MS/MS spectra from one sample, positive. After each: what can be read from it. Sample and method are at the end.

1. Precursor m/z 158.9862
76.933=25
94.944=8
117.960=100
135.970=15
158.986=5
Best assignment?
Likely inorganic or metal-containing ion. RT = 14.1 min

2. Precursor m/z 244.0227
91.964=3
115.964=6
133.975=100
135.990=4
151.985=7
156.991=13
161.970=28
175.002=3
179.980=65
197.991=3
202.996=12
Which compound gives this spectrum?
Likely inorganic or metal-containing ion. RT = 14.1 min

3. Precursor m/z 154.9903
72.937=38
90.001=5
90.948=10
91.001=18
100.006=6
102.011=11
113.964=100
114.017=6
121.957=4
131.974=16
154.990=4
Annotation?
Reads as iron adduct ion (FeC4H7N2O+). RT = 14.1 min

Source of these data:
Instrument: Q Exactive
Extract: methanol-water 1:1
Method: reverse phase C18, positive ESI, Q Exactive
Material: Burger
Project: Burger ingredients common human diet
Repository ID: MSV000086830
